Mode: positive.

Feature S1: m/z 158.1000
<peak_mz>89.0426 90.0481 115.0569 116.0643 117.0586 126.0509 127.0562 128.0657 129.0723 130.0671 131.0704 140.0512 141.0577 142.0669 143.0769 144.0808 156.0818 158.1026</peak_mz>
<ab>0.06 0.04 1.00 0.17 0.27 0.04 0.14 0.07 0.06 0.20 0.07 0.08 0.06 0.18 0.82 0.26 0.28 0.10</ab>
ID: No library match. Formula: undetermined. Low-mass fragments fit 142.0669 C10H8N+. Elutes at 8.8 min.

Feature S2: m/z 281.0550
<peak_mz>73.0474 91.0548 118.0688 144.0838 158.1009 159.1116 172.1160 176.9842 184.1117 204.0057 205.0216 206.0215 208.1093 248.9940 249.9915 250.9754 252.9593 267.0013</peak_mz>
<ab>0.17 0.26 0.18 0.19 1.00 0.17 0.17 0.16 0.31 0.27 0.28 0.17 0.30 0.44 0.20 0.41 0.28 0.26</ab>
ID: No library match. Formula: undetermined. Precursor loses C2H5NO2 to 206.0215. Low-mass fragments fit 91.0548 C7H7+. Elutes at 8.7 min.

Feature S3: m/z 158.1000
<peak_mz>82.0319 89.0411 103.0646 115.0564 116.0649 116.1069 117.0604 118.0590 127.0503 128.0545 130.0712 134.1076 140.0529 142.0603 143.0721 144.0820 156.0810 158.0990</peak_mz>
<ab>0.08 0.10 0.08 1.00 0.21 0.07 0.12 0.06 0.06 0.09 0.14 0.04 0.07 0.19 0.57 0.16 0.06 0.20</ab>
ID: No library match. Formula: undetermined. Elutes at 8.9 min.

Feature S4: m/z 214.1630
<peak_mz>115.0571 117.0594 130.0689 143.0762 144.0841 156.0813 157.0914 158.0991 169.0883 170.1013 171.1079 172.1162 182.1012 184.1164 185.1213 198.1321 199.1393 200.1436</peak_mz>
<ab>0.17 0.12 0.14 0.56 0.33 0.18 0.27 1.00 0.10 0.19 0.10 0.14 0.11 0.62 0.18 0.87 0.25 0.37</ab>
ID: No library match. Formula: undetermined. Precursor loses C3H6 to 172.1162, C4H8 to 158.0991. Elutes at 8.6 min.

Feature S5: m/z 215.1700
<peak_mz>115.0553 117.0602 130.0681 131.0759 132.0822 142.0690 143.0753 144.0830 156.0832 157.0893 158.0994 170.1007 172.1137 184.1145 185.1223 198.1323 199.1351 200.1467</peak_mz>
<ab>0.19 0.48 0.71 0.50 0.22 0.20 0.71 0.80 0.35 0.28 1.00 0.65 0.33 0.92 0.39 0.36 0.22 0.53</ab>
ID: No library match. Formula: undetermined. Low-mass fragments fit 172.1137 C12H14N+. Elutes at 8.9 min.

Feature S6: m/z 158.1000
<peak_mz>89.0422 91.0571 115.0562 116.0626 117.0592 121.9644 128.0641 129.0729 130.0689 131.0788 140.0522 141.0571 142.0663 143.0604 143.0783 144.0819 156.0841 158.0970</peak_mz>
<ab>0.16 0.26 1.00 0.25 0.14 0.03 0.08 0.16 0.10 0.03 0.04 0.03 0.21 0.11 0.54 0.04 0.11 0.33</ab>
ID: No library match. Formula: undetermined. Precursor loses C2H4 to 130.0689. Elutes at 8.6 min.

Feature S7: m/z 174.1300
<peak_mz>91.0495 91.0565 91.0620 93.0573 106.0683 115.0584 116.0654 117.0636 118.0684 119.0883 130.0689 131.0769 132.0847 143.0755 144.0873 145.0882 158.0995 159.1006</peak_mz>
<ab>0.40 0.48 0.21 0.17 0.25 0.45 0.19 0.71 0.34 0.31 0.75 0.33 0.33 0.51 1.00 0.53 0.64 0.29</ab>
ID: Tentative composition C12H16N+. A better scan would help confirm this. Much of the strong signal is not assigned to this ion. Elutes at 8.6 min.

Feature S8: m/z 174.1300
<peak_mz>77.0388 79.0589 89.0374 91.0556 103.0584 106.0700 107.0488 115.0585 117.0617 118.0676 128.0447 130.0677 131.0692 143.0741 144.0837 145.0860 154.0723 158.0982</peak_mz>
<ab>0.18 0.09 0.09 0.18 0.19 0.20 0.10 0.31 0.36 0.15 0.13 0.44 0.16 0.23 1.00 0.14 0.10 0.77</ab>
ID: Tentative composition C12H16N+. A better scan would help confirm this. Much of the strong signal is not assigned to this ion. Elutes at 8.7 min.

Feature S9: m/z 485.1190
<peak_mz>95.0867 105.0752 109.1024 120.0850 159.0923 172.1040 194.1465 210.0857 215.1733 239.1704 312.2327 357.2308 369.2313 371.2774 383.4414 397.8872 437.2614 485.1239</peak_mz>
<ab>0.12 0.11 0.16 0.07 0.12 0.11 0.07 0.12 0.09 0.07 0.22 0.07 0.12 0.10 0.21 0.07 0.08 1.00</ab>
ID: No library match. Formula: undetermined. Low-mass fragments fit 159.0923 C10H11N2+, 109.1024 C8H13+, 95.0867 C7H11+. Elutes at 8.8 min.

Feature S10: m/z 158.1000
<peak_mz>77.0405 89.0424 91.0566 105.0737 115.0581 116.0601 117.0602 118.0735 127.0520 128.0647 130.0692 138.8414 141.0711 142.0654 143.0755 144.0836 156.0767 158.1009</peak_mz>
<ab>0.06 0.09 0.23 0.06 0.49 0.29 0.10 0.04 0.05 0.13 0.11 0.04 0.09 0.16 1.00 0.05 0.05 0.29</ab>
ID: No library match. Formula: undetermined. Precursor loses C2H4 to 130.0692. Elutes at 8.9 min.

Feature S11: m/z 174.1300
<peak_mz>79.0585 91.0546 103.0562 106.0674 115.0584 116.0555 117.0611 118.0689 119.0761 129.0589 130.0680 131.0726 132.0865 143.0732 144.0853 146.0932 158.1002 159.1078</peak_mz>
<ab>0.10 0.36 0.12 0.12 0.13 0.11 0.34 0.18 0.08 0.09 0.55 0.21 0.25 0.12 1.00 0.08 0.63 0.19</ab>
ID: Tentative composition C12H16N+. A better scan would help confirm this. Much of the strong signal is not assigned to this ion. Elutes at 8.7 min.

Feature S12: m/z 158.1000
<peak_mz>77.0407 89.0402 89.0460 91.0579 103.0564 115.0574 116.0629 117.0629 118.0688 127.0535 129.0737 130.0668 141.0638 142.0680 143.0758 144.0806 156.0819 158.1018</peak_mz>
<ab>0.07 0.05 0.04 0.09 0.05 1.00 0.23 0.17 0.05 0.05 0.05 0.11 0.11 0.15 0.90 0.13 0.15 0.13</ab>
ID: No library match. Formula: undetermined. Low-mass fragments fit 130.0668 C9H8N+. Elutes at 8.8 min.

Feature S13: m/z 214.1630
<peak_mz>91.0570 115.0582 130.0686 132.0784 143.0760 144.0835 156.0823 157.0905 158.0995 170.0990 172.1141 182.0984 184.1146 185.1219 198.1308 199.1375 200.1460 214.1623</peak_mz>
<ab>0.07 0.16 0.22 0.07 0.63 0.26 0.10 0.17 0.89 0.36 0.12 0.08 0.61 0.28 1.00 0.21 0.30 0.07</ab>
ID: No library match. Formula: undetermined. Precursor loses C4H8 to 158.0995. Low-mass fragments fit 172.1141 C12H14N+. Elutes at 8.6 min.

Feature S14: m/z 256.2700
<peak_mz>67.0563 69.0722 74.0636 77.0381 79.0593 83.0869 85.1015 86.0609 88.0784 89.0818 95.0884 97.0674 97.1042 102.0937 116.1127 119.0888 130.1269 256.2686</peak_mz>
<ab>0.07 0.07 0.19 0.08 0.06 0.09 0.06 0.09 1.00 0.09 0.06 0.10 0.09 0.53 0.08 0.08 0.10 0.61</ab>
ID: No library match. Formula: undetermined. Elutes at 8.9 min.

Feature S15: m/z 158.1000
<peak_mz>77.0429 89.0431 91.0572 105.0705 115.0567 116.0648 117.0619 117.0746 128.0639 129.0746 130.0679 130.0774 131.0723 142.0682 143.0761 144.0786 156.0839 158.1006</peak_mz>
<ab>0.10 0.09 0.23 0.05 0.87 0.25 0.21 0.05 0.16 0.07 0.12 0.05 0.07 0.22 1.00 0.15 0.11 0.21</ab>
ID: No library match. Formula: undetermined. Precursor loses C2H4 to 130.0679. Elutes at 8.8 min.

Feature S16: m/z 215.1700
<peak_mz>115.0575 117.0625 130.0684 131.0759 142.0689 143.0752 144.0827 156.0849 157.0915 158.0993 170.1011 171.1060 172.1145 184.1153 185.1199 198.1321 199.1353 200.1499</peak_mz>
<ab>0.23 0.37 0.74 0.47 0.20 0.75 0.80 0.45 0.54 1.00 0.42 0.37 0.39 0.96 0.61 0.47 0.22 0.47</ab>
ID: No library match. Formula: undetermined. Elutes at 8.9 min.

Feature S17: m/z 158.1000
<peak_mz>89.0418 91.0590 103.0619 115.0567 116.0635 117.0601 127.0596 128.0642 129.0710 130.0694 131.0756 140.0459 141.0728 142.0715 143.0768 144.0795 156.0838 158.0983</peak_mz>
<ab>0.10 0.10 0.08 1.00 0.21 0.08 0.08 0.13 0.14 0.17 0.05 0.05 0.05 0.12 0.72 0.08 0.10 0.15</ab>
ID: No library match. Formula: undetermined. Precursor loses C2H4 to 130.0694. Elutes at 8.8 min.

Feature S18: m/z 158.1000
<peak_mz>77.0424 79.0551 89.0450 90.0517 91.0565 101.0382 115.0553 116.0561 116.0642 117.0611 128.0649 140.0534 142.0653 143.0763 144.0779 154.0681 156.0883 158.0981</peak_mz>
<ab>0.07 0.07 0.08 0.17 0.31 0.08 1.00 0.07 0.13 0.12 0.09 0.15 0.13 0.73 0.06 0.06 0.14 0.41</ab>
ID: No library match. Formula: undetermined. Elutes at 8.6 min.

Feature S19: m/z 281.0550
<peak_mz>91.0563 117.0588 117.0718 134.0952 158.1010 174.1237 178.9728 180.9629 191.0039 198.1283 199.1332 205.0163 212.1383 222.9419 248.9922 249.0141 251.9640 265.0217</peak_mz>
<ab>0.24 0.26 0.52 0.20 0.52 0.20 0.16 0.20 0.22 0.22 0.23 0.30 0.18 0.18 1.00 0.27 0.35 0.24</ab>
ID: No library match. Formula: undetermined. Elutes at 8.7 min.

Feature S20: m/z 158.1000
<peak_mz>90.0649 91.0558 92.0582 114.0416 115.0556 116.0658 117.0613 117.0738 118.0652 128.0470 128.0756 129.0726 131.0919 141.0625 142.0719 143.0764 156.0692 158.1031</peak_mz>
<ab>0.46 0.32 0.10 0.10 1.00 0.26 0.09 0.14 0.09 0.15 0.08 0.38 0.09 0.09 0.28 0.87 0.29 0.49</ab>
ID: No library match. Formula: undetermined. Elutes at 8.7 min.

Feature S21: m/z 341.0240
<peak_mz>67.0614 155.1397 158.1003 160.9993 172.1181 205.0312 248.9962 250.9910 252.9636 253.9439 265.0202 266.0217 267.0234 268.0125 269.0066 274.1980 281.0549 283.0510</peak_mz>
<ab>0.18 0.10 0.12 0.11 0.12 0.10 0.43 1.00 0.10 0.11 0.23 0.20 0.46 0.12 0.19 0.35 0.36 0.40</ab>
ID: Tentative composition C18H10ClO5+. Elutes at 8.7 min.

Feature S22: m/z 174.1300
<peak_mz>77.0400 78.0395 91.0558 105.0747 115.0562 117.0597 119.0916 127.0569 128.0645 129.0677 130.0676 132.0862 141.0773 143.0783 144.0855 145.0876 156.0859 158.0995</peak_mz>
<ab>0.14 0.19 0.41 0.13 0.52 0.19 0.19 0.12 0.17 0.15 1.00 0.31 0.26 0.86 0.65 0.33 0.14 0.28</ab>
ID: Tentative composition C12H16N+. A better scan would help confirm this. Much of the strong signal is not assigned to this ion. Elutes at 8.6 min.

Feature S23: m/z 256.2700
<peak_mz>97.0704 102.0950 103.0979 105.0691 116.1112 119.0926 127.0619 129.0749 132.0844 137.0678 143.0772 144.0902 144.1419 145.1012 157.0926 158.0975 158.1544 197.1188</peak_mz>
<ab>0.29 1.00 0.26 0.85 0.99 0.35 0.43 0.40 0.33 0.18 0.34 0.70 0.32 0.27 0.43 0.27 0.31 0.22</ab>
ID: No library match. Formula: undetermined. Elutes at 8.9 min.

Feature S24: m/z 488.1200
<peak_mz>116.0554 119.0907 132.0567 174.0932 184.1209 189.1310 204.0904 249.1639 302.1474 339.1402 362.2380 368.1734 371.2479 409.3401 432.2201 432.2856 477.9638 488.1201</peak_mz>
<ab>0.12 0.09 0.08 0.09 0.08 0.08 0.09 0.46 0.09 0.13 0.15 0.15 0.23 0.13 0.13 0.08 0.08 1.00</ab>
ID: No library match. Formula: undetermined. Low-mass fragments fit 132.0567 C7H6N3+. Elutes at 8.7 min.

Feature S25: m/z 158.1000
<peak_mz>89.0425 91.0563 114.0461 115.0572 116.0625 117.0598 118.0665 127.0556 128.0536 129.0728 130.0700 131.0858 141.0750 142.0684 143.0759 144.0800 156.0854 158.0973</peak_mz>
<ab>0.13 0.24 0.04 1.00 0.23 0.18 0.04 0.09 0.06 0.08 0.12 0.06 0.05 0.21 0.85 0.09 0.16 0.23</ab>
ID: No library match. Formula: undetermined. Elutes at 8.8 min.

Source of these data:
Sample origin: Bacillus velezensis and Burkholderia glumae
Instrument: Xevo G2 Q-Tof
Preparation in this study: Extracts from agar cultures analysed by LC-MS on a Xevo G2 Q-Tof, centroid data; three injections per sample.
Treatment: co-culture with B. glumae
Setting: co-culture zone, pathogen side
Study: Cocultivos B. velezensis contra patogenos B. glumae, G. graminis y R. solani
Keywords: coculture
